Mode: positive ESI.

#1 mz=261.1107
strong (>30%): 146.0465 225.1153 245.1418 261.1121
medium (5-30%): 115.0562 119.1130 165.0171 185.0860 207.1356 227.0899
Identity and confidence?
Ion formula probably C13H18NaO4+. Another ion of the same compound would help confirm this. Some main peaks are unassigned, so the spectrum may be mixed. Observed at 2.1 min.

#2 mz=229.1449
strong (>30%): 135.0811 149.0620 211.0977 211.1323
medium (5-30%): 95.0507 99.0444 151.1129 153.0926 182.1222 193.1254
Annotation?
Ion formula probably C12H21O4+. Observed at 2.1 min.
Peaks: 95.0507 = C6H7O+ | 99.0444 = C5H7O2+ | 135.0811 = C9H11O+ (loss of C3H10O3) | 149.0620 = C9H9O2+ (loss of C3H12O2) | 151.1129 = C10H15O+ (loss of C2H6O3) | 153.0926 = C9H13O2+ (loss of C3H8O2) | 193.1254 = C12H17O2+ (loss of 2 H2O)

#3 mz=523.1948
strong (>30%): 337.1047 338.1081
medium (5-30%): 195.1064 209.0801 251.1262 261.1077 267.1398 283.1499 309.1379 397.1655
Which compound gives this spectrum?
Candidate ion formulas, none certain: C24H31N2O11+ (score 0.08, explains 96%). Observed at 2.2 min.

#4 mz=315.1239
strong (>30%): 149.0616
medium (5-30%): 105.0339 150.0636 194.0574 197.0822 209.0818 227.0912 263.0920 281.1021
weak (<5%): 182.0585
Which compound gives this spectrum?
Ion C18H19O5+, likely [M+H]+ of C18H18O5; structure open. Observed at 2.2 min.
Structure candidates for C18H18O5 [M+H]+, most likely first: Diethylene glycol dibenzoate, O=C(OCCOCCOC(=O)c1ccccc1)c1ccccc1, p=43% | none of these, p=57%
Peaks: 105.0339 = C7H5O+ | 149.0616 = C9H9O2+ | 197.0822 = C10H13O4+ | 209.0818 = C11H13O4+ | 227.0912 = C11H15O5+ (loss of C7H4) | 263.0920 = C14H15O5+ (loss of C4H4)

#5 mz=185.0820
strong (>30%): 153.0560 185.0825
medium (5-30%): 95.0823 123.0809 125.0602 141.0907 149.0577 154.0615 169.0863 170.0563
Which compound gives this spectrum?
The ion is C9H13O4+. May be an in-source fragment. Observed at 2.2 min.

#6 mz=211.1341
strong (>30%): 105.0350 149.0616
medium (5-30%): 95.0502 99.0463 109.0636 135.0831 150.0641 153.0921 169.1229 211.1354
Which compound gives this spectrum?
Ion C12H19O3+, likely [M+H]+ of C12H18O3; structure open. Observed at 2.2 min.
Structure candidates for C12H18O3 [M+H]+, most likely first: CC(=O)C=CC1C2(C)CC(O)CC1(C)O2, p=10% | none of these, p=90%
Peaks: 95.0502 = C6H7O+ | 99.0463 = C5H7O2+ | 105.0350 = C7H5O+ | 135.0831 = C9H11O+ (loss of C3H8O2) | 149.0616 = C9H9O2+ (loss of C3H10O) | 153.0921 = C9H13O2+ (loss of C3H6O) | 169.1229 = C10H17O2+ (loss of C2H2O) | 211.1354 = C12H19O3+ (precursor)

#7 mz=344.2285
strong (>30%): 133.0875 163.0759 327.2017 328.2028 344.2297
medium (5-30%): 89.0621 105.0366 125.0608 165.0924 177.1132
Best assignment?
The ion is C14H34NO8+. This scan alone may not settle the call. Observed at 2.3 min.
Peaks: 89.0621 = C4H9O2+ | 125.0608 = C7H9O2+ | 133.0875 = C6H13O3+ | 163.0759 = C10H11O2+ | 165.0924 = C10H13O2+ | 177.1132 = C8H17O4+ | 327.2017 = C14H31O8+ (loss of NH3) | 344.2297 = C14H34NO8+ (precursor)

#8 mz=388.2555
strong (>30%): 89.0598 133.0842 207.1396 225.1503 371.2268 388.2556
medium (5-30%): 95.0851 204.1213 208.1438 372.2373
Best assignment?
Ion formula probably C16H38NO9+. This scan alone may not settle the call. Observed at 2.3 min.

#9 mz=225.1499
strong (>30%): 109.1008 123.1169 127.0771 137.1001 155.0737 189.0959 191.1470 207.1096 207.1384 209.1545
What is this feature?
The ion is C13H21O3+. Observed at 2.3 min.

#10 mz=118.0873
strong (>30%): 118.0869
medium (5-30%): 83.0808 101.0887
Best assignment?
The ion is C5H12NO2+. This scan alone may not settle the call. Observed at 2.3 min.

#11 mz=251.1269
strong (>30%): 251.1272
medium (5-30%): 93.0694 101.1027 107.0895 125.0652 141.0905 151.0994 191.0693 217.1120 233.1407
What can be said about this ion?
Ion formula probably C12H20NaO4+. Another ion of the same compound would help confirm this. Observed at 2.3 min.

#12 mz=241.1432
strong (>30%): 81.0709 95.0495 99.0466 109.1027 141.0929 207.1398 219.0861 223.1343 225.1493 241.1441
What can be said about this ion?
Ion formula probably C13H21O4+. This scan alone may not settle the call. Observed at 2.3 min.

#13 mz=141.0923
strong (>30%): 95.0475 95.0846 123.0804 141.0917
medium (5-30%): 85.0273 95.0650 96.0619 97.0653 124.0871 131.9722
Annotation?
The ion is C8H13O2+. Observed at 2.3 min.

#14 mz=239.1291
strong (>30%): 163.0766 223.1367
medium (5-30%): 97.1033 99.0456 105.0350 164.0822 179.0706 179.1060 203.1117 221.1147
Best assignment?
Ion formula probably C13H19O4+. Observed at 2.3 min.

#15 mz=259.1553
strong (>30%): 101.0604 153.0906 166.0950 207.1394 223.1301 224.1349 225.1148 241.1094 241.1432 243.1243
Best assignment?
Ion formula probably C13H23O5+. Some main peaks are unassigned, so the spectrum may be mixed. Observed at 2.4 min.

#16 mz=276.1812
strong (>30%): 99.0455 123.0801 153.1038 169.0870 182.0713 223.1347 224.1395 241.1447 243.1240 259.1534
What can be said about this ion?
Precursor loses NH3 to 259.1534, H2O + NH3 to 241.1447. Observed at 2.4 min.

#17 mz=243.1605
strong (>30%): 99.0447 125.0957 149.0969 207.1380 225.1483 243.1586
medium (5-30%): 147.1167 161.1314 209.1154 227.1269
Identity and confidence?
Ion formula probably C13H23O4+. Observed at 2.4 min.

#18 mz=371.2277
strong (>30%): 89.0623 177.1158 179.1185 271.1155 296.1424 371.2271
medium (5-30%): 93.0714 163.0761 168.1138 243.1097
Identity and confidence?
Ion formula probably C16H35O9+. This scan alone may not settle the call. Some main peaks are unassigned, so the spectrum may be mixed. Observed at 2.4 min.

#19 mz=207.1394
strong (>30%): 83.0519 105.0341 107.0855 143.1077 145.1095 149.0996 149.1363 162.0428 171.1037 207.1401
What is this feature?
The ion is C13H19O2+. This scan alone may not settle the call. Some main peaks are unassigned, so the spectrum may be mixed. Observed at 2.4 min.

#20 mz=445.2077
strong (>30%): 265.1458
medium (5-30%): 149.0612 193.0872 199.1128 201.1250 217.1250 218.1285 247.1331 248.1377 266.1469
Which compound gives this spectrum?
Tentatively dihydrophaseic acid 4-O-glucoside, CC(C=CC1(O)C2(C)COC1(C)CC(OC1OC(CO)C(O)C(O)C1O)C2)=CC(=O)O or a related isomer (C21H32O10, [M+H]+). Observed at 2.4 min.
Structure candidates for C21H32O10 [M+H]+, most likely first: dihydrophaseic acid 4-O-glucoside, CC(C=CC1(O)C2(C)COC1(C)CC(OC1OC(CO)C(O)C(O)C1O)C2)=CC(=O)O, p=43% | none of these, p=57%
Peaks: 149.0612 = C9H9O2+ | 193.0872 = C11H13O3+ | 199.1128 = C14H15O+ | 217.1250 = C14H17O2+ | 247.1331 = C15H19O3+ | 265.1458 = C15H21O4+

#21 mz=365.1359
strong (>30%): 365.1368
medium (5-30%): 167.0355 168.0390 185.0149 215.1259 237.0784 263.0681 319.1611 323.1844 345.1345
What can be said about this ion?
The ion is C20H22NaO5+. Another ion of the same compound would help confirm this. Observed at 2.4 min.

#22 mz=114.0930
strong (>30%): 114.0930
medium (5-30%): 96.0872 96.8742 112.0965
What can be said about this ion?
Ion formula probably C6H12NO+. This scan alone may not settle the call. Observed at 2.4 min.

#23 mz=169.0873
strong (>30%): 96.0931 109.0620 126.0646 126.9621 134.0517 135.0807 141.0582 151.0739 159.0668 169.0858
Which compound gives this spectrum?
Ion formula probably C9H13O3+. Observed at 2.4 min.

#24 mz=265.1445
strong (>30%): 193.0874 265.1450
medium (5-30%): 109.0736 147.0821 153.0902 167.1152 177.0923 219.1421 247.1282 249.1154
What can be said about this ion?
The ion is C15H21O4+. Observed at 2.5 min.

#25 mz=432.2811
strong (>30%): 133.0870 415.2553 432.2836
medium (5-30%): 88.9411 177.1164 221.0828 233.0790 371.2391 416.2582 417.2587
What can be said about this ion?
Tentatively Nonaethylene glycol, OCCOCCOCCOCCOCCOCCOCCOCCOCCO (C18H38O10, [M+NH4]+). This scan alone may not settle the call. Observed at 2.5 min.
Structure candidates for C18H38O10 [M+NH4]+, most likely first: Nonaethylene glycol, OCCOCCOCCOCCOCCOCCOCCOCCOCCO, p=62% | none of these, p=38%
Peaks: 133.0870 = C6H13O3+ | 221.0828 = C12H13O4+ | 415.2553 = C18H39O10+ (loss of NH3) | 432.2836 = C18H42NO10+ (precursor)

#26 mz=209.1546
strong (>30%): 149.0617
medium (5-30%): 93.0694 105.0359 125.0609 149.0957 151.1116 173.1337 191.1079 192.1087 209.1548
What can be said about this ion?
Ion formula probably C13H21O2+. This scan alone may not settle the call. Observed at 2.5 min.

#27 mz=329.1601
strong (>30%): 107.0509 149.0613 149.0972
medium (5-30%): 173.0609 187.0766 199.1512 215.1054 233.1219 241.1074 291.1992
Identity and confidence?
Ion C16H25O7+, likely [M+H]+ of C16H24O7; structure open. This scan alone may not settle the call. Observed at 2.5 min.
Peaks: 107.0509 = C7H7O+ | 149.0613 = C9H9O2+ | 149.0972 = C10H13O+ | 173.0609 = C11H9O2+ | 199.1512 = C15H19+ | 241.1074 = C12H17O5+ (loss of C4H8O2)

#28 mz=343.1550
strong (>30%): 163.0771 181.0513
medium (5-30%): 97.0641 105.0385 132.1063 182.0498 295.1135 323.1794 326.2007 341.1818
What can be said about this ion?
Tentatively Di(propylene glycol) dibenzoate, CC(COCC(C)OC(=O)c1ccccc1)OC(=O)c1ccccc1 or a related isomer (C20H22O5, [M+H]+). Observed at 2.5 min.
Structure candidates for C20H22O5 [M+H]+, most likely first: Di(propylene glycol) dibenzoate, CC(COCC(C)OC(=O)c1ccccc1)OC(=O)c1ccccc1, p=43% | none of these, p=57%
Peaks: 97.0641 = C6H9O+ | 163.0771 = C10H11O2+ | 181.0513 = C9H9O4+

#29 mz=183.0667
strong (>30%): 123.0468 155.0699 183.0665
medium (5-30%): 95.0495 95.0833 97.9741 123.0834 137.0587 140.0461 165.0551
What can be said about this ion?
The ion is C9H11O4+. Observed at 2.5 min.

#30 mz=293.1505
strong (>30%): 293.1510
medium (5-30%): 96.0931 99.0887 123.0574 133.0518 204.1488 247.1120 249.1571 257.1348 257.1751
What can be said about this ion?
Ion formula probably C15H21N2O4+. This spectrum alone may not be enough to confirm it. Observed at 2.5 min.

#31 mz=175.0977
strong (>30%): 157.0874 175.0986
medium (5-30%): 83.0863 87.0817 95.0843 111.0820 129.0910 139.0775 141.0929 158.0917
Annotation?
Tentatively Suberic acid, O=C(O)CCCCCCC(=O)O (C8H14O4, [M+H]+). Observed at 2.6 min.
Structure candidates for C8H14O4 [M+H]+, most likely first: Suberic acid, O=C(O)CCCCCCC(=O)O, p=57% | none of these, p=43%
Peaks: 83.0863 = C6H11+ (loss of C2H4O4) | 87.0817 = C5H11O+ (loss of C3H4O3) | 111.0820 = C7H11O+ (loss of CH2O2 + H2O) | 129.0910 = C7H13O2+ (loss of CH2O2) | 139.0775 = C8H11O2+ (loss of 2 H2O) | 157.0874 = C8H13O3+ (loss of H2O) | 175.0986 = C8H15O4+ (precursor)

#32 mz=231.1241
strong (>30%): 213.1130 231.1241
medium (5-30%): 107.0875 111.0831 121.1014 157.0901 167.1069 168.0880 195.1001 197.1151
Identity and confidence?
Ion formula probably C11H19O5+. Observed at 2.6 min.

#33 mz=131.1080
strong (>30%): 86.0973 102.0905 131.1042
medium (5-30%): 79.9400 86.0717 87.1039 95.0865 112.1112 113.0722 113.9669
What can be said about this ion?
Precursor loses 2 H2O to 95.0865. By mass alone: 86.0973 C5H12N+. Observed at 2.6 min.

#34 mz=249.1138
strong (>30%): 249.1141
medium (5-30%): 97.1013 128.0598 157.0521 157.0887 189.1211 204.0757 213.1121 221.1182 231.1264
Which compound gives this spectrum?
Ion formula probably C14H17O4+. Observed at 2.6 min.

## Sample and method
Source: Homo sapiens
Mass spectrometer: maXis
Study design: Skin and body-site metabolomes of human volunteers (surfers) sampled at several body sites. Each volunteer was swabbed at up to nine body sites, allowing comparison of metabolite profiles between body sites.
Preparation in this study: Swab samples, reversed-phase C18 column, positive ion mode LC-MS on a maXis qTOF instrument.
Run details: material: skin swab, chest; method: C18 column, positive mode, maXis
Project: Surferbiome Morocco
